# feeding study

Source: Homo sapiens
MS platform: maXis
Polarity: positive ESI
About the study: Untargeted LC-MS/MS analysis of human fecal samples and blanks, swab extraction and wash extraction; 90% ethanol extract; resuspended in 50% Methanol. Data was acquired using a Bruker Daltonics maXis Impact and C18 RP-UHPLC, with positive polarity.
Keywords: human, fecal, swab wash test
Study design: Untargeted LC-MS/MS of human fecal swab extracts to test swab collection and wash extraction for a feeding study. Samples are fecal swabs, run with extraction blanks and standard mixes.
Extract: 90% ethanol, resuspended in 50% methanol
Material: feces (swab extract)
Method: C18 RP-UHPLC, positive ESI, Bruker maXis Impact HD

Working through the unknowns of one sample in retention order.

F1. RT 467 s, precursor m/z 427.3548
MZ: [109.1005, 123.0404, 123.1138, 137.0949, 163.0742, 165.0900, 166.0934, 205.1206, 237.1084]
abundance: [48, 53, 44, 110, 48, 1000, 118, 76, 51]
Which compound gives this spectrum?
Ion formula C29H47O2+; adduct and structure open. This scan alone may not settle the call. Estimated probability 0.90.
Ranked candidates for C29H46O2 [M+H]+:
- CC(C)=CCCC(C)=CCCC(C)CCCC1(C)CCc2c(C)c(O)c(C)c(C)c2O1: 0.34
- CC(C)=CCCC(C)=CCCC(C)=CCCC(C)CCc1c(C)c(O)c(C)c(C)c1O: 0.08
- other: 0.58
Fragment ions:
- m/z 109.1005 C8H13+
- m/z 137.0949 C9H13O+
- m/z 163.0742 C10H11O2+
- m/z 165.0900 C10H13O2+
- m/z 205.1206 C13H17O2+

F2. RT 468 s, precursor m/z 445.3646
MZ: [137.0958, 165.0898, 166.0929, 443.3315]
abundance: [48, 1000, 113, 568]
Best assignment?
Ion C29H49O3+, likely [M+H]+ of C29H48O3; structure open. Likely class: Prenol lipids. Estimated probability 0.85.
Ranked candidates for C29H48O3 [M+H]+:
- Cc1c(C)c2c(c(C)c1O)CCC(C)(CCCC(C)CCCC(C)CCCC(C)C=O)O2 (in silico): 0.08
- Cc1c(C)c2c(c(C)c1O)CC(=O)C(C)(CCCC(C)CCCC(C)CCCC(C)C)O2: 0.04
- Cc1c(C)c2c(c(C)c1O)CCC(C)(CCCC(C)CCCC(C)CCCC1(C)CO1)O2 (in silico): 0.04
- other: 0.84
Fragment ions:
- m/z 137.0958 C9H13O+
- m/z 165.0898 C10H13O2+

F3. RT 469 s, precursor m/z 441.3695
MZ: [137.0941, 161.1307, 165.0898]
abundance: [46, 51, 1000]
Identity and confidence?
Ion formula C30H49O2+; adduct and structure open. Likely class: Prenol lipids. This scan alone may not settle the call. Estimated probability 0.96.
Ranked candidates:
- Soyaspongenol C, CC1(C)C=CC2(C)CCC3(C)C(=CCC4C5(C)CCC(O)C(C)(CO)C5CCC43C)C2C1 as [M+H]+: 0.47
- CC1C(=O)CCC2C1(C)CCC1C2(C)CCC2(C)C3CC(C)(CO)CCC3(CO)CCC12C as [M+H-H2O]+: 0.04
- other: 0.49
Fragment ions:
- m/z 137.0941 C9H13O+
- m/z 161.1307 C12H17+
- m/z 165.0898 C10H13O2+

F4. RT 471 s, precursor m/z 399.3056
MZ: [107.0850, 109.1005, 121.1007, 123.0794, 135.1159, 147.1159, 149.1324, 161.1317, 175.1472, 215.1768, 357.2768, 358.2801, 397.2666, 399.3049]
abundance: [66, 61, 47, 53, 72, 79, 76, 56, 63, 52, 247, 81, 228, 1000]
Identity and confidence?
By mass alone: 149.1324 C11H17+, 121.1007 C9H13+.

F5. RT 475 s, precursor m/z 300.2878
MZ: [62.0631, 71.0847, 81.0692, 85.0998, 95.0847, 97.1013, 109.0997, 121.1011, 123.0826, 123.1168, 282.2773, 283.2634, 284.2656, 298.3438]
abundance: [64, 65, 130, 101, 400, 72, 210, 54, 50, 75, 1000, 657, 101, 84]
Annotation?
[M+H]+ of C18H37NO2; probably Palmitoylethanolamide, CCCCCCCCCCCCCCCC(=O)NCCO or a near isomer. Estimated probability 0.72.
Ranked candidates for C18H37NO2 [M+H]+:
- Palmitoylethanolamide, CCCCCCCCCCCCCCCC(=O)NCCO: 0.72
- 2-aminoethyl hexadecanoate, CCCCCCCCCCCCCCCC(=O)OCCN: 0.04
- other: 0.24
Fragment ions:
- m/z 71.0847 C5H11+
- m/z 81.0692 C6H9+
- m/z 85.0998 C6H13+
- m/z 95.0847 C7H11+
- m/z 97.1013 C7H13+
- m/z 109.0997 C8H13+ (C10H25NO2 lost)
- m/z 121.1011 C9H13+ (C9H25NO2 lost)
- m/z 123.1168 C9H15+ (C9H23NO2 lost)
- m/z 282.2773 C18H36NO+ (H2O lost)
- m/z 283.2634 C18H35O2+ (NH3 lost)

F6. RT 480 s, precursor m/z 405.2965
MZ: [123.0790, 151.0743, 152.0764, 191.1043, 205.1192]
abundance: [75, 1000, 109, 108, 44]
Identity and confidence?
[M+H]+ of C25H40O4; a weak lead is 11'-Carboxy-gamma-chromanol, Cc1c(O)cc2c(c1C)OC(C)(CCCC(C)CCCC(C)CCC(=O)O)CC2 or something close to it. Estimated probability 0.50.
Ranked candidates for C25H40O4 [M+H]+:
- 11'-Carboxy-gamma-chromanol, Cc1c(O)cc2c(c1C)OC(C)(CCCC(C)CCCC(C)CCC(=O)O)CC2: 0.50
- other: 0.50
Fragment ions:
- m/z 123.0790 C8H11O+
- m/z 151.0743 C9H11O2+
- m/z 191.1043 C12H15O2+
- m/z 205.1192 C13H17O2+

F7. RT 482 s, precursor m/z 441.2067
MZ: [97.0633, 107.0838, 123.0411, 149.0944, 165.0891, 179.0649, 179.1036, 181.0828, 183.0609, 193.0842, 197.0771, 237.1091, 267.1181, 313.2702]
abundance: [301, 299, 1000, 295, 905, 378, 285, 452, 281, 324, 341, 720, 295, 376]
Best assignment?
Ion C20H34NaO9+, likely [M+Na]+ of C20H34O9; structure open. This scan alone may not settle the call. Estimated probability 0.80.
Fragment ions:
- m/z 123.0411 C5H8NaO2+
- m/z 179.1036 C9H16NaO2+
- m/z 181.0828 C8H14NaO3+
- m/z 183.0609 C7H12NaO4+
- m/z 197.0771 C8H14NaO4+
- m/z 267.1181 C12H20NaO5+ (C8H14O4 lost)

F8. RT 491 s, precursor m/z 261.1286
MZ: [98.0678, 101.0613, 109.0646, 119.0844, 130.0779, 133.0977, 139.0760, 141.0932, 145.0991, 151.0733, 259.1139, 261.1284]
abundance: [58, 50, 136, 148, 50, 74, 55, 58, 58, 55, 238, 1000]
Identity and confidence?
Ion formula probably C19H17O+. This scan alone may not settle the call.

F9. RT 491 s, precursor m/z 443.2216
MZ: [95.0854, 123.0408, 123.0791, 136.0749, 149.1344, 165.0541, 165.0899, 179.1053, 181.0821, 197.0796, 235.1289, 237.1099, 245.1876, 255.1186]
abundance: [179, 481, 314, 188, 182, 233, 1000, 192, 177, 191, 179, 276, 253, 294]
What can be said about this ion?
By mass alone: 95.0854 C7H11+.

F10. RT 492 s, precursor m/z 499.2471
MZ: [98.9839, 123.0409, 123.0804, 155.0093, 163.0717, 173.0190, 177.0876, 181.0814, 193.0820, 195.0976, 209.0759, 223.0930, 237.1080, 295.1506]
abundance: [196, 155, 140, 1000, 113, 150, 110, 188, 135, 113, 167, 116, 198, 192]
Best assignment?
Ranked ion formulas (unconfirmed): C23H40NaO10+ (100% of fragment height).

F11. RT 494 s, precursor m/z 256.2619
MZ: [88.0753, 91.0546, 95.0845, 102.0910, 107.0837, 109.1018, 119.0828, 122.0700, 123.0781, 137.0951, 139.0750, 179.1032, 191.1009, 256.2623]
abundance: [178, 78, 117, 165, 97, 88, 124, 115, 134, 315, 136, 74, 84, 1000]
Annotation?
Ion formula C16H34NO+; adduct and structure open.

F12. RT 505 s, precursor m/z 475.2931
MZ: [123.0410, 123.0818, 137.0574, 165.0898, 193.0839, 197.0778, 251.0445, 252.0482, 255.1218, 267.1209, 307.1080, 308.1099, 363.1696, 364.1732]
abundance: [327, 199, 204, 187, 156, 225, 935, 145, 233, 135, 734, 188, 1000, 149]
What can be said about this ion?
Ion C28H44O4P+, likely [M+H]+ of C28H43O4P; structure open. This scan alone may not settle the call. Estimated probability 0.82.
Ranked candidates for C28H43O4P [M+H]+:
- bis(2,4-ditert-butylphenyl) hydrogen phosphate, CC(C)(C)c1ccc(OP(=O)(O)Oc2ccc(C(C)(C)C)cc2C(C)(C)C)c(C(C)(C)C)c1: 0.36
- bis(2,6-ditert-butylphenyl) hydrogen phosphate, CC(C)(C)c1cccc(C(C)(C)C)c1OP(=O)(O)Oc1c(C(C)(C)C)cccc1C(C)(C)C: 0.05
- bis(4-tert-butylphenyl) 2-ethylhexyl phosphate, CCCCC(CC)COP(=O)(Oc1ccc(C(C)(C)C)cc1)Oc1ccc(C(C)(C)C)cc1: 0.03
- CC(C)(C)CC(C)(C)c1ccc(OP(=O)(O)Oc2ccc(C(C)(C)CC(C)(C)C)cc2)cc1: 0.03
- other: 0.53
Fragment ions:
- m/z 251.0445 C12H12O4P+
- m/z 307.1080 C16H20O4P+ (C12H24 lost)
- m/z 363.1696 C20H28O4P+ (C8H16 lost)

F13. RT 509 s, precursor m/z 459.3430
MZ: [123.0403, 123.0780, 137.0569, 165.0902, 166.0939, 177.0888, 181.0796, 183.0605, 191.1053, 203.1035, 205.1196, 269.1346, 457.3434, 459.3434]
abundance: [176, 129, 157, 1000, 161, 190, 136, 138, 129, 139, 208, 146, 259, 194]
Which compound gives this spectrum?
Ion formula probably C29H47O4+. This scan alone may not settle the call.

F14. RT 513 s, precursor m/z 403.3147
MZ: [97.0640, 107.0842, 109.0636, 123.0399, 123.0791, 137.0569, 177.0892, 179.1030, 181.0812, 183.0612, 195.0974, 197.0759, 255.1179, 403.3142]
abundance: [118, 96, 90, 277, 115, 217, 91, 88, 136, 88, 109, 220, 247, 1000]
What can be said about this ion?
Ion formula probably C26H43O3+. This scan alone may not settle the call.

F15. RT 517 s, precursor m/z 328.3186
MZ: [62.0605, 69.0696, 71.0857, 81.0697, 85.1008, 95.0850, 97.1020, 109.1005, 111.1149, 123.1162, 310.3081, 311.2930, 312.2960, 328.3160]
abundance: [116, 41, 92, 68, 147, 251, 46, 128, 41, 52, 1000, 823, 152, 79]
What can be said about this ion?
[M+H]+ of C20H41NO2; a weak lead is NAE 18:0, CCCCCCCCCCCCCCCCCC(=O)NCCO or something close to it. Likely class: Organonitrogen compounds. Estimated probability 0.58.
Ranked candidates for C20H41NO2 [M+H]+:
- NAE 18:0, CCCCCCCCCCCCCCCCCC(=O)NCCO: 0.58
- other: 0.42
Fragment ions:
- m/z 62.0605 C2H8NO+
- m/z 69.0696 C5H9+
- m/z 71.0857 C5H11+
- m/z 81.0697 C6H9+
- m/z 85.1008 C6H13+
- m/z 95.0850 C7H11+
- m/z 97.1020 C7H13+
- m/z 109.1005 C8H13+
- m/z 111.1149 C8H15+
- m/z 123.1162 C9H15+
- m/z 310.3081 C20H40NO+ (H2O lost)
- m/z 311.2930 C20H39O2+ (NH3 lost)
- m/z 328.3160 C20H42NO2+ (precursor)

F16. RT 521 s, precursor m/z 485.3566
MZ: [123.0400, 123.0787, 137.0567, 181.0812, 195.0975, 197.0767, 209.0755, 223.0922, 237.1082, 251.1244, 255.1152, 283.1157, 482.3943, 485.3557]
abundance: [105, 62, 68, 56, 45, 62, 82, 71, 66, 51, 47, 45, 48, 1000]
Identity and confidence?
Ion formula probably C31H49O4+. This scan alone may not settle the call.

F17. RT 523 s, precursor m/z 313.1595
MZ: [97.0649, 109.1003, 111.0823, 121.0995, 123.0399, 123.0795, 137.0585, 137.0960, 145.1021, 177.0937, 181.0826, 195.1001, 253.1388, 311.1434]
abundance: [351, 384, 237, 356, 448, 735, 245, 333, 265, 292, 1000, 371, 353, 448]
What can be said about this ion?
Losses from the precursor: C2H4O2 to 253.1388.

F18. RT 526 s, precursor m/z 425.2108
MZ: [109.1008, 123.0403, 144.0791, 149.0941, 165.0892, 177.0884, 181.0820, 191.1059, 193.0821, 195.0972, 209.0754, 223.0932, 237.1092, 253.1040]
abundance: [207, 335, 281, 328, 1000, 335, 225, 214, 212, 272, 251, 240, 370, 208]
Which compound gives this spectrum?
By mass alone: 109.1008 C8H13+.

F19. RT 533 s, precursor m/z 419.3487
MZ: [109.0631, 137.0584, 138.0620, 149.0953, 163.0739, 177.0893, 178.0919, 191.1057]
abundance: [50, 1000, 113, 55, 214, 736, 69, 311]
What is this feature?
[M+H]+ of C27H46O3; a weak lead is Cc1cc(O)cc2c1OC(C)(CCCC(C)CCCC(C)CCCC(C)CO)CC2 or something close to it. Estimated probability 0.52.
Ranked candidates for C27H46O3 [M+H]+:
- Cc1cc(O)cc2c1OC(C)(CCCC(C)CCCC(C)CCCC(C)CO)CC2: 0.44
- other: 0.56
Fragment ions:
- m/z 109.0631 C7H9O+
- m/z 137.0584 C8H9O2+
- m/z 149.0953 C10H13O+
- m/z 163.0739 C10H11O2+
- m/z 177.0893 C11H13O2+
- m/z 191.1057 C12H15O2+

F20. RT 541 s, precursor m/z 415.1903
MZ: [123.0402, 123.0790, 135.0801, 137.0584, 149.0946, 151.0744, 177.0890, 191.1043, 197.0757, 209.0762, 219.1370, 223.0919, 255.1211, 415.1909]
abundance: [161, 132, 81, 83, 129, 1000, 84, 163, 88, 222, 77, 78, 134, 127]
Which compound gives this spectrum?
Ranked ion formulas (unconfirmed): C15H31N2O11+ (93% of fragment height).

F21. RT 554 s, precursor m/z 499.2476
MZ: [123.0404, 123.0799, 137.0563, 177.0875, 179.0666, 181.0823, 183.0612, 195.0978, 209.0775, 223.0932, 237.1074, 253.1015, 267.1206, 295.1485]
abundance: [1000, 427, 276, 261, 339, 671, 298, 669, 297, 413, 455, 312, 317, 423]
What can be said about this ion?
Not annotated.

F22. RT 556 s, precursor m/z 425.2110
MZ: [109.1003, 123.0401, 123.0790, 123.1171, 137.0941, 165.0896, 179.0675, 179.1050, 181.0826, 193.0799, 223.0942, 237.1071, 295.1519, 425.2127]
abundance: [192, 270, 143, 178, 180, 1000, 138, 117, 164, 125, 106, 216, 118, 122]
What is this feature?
Ion C20H34NaO8+, likely [M+Na]+ of C20H34O8; structure open. This scan alone may not settle the call. Estimated probability 0.83.
Fragment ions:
- m/z 109.1003 C8H13+
- m/z 123.0401 C5H8NaO2+
- m/z 123.1171 C9H15+
- m/z 165.0896 C10H13O2+
- m/z 179.0675 C8H12NaO3+
- m/z 181.0826 C8H14NaO3+
- m/z 237.1071 C11H18NaO4+ (C9H16O4 lost)
- m/z 425.2127 C20H34NaO8+ (precursor)

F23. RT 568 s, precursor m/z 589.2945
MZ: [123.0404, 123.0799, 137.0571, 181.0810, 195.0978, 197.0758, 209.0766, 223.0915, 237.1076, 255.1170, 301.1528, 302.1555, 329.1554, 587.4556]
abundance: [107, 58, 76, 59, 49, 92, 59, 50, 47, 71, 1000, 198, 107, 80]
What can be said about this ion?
Ion formula probably C33H41N4O6+. This scan alone may not settle the call. Estimated probability 0.68.
Ranked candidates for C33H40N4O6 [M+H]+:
- CCC1=C(C)C(=Cc2[nH]c(Cc3[nH]c(C=C4NC(=O)C(CC)=C4C)c(C)c3CCC(=O)O)c(CCC(=O)O)c2C)NC1=O: 0.16
- CCC1=C(C)C(=Cc2[nH]c(Cc3[nH]c(C=C4NC(=O)C(C)=C4CC)c(C)c3CCC(=O)O)c(CCC(=O)O)c2C)NC1=O: 0.12
- CCC1=C(C)C(=O)N=C1Cc1[nH]c(Cc2[nH]c(CC3=NC(=O)C(C)=C3CC)c(C)c2CCC(=O)O)c(CCC(=O)O)c1C: 0.04
- other: 0.68
Fragment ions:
- m/z 123.0404 C2H7N2O4+
- m/z 123.0799 C8H11O+
- m/z 181.0810 C5H13N2O5+
- m/z 195.0978 C6H15N2O5+
- m/z 197.0758 C5H13N2O6+
- m/z 209.0766 C6H13N2O6+
- m/z 223.0915 C7H15N2O6+
- m/z 237.1076 C8H17N2O6+
- m/z 255.1170 C20H15+
- m/z 301.1528 C17H21N2O3+

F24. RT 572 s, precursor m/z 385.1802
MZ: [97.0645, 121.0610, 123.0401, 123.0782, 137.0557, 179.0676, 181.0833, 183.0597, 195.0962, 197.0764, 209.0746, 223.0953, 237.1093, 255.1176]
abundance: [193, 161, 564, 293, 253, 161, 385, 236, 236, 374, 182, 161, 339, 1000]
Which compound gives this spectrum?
Ion formula probably C17H30NaO8+. Estimated probability 0.60.
Fragment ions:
- m/z 97.0645 C6H9O+
- m/z 121.0610 C6H10NaO+
- m/z 123.0401 C5H8NaO2+
- m/z 137.0557 C6H10NaO2+
- m/z 197.0764 C8H14NaO4+ (C9H16O4 lost)
- m/z 237.1093 C11H18NaO4+ (C6H12O4 lost)
- m/z 255.1176 C11H20NaO5+ (C6H10O3 lost)

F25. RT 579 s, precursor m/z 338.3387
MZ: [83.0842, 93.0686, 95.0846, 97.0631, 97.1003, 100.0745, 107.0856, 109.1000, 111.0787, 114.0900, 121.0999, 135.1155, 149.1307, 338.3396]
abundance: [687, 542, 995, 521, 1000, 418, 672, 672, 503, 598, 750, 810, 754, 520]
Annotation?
Ion C22H44NO+, likely [M+H]+ of C22H43NO; structure open. Estimated probability 0.95.
Fragment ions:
- m/z 83.0842 C6H11+
- m/z 93.0686 C7H9+
- m/z 95.0846 C7H11+
- m/z 97.0631 C6H9O+
- m/z 97.1003 C7H13+
- m/z 100.0745 C5H10NO+
- m/z 107.0856 C8H11+
- m/z 109.1000 C8H13+
- m/z 111.0787 C7H11O+
- m/z 114.0900 C6H12NO+
- m/z 121.0999 C9H13+
- m/z 135.1155 C10H15+
- m/z 149.1307 C11H17+ (C11H27NO lost)
- m/z 338.3396 C22H44NO+ (precursor)

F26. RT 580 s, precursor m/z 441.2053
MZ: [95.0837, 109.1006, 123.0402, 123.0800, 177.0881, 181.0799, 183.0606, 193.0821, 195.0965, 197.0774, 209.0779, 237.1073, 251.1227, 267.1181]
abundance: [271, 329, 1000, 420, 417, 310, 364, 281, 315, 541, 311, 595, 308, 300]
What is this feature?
Ion formula probably C20H34NaO9+. This scan alone may not settle the call. Estimated probability 0.79.
Fragment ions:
- m/z 109.1006 C8H13+
- m/z 123.0402 C5H8NaO2+
- m/z 123.0800 C8H11O+
- m/z 177.0881 C9H14NaO2+
- m/z 183.0606 C7H12NaO4+
- m/z 193.0821 C9H14NaO3+
- m/z 195.0965 C9H16NaO3+
- m/z 197.0774 C8H14NaO4+
- m/z 237.1073 C11H18NaO4+
- m/z 251.1227 C12H20NaO4+ (C8H14O5 lost)
- m/z 267.1181 C12H20NaO5+ (C8H14O4 lost)

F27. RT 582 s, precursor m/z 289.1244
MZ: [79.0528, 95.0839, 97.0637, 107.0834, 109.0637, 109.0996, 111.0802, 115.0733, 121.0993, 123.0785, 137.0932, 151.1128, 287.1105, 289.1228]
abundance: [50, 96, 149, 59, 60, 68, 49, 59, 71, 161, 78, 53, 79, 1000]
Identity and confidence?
Ranked ion formulas (unconfirmed): C17H21O2S+ (77% of fragment height); C11H22NaO7+ (79% of fragment height).

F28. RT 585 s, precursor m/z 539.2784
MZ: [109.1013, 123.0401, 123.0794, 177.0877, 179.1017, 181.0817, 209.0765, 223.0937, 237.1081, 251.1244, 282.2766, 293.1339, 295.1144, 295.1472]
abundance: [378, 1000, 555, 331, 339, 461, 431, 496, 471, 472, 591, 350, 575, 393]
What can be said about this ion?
Ion formula probably C26H44NaO10+. This spectrum alone may not be enough to confirm it. Estimated probability 0.53.
Fragment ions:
- m/z 109.1013 C8H13+
- m/z 123.0401 C5H8NaO2+
- m/z 123.0794 C8H11O+
- m/z 177.0877 C9H14NaO2+
- m/z 179.1017 C9H16NaO2+
- m/z 181.0817 C8H14NaO3+
- m/z 209.0765 C9H14NaO4+
- m/z 237.1081 C11H18NaO4+

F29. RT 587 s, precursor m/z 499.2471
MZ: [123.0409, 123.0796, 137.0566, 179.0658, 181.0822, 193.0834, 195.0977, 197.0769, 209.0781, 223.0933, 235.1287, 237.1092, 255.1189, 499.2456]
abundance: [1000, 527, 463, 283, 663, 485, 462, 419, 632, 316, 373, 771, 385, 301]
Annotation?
Ranked ion formulas (unconfirmed): C23H40NaO10+ (100% of fragment height).
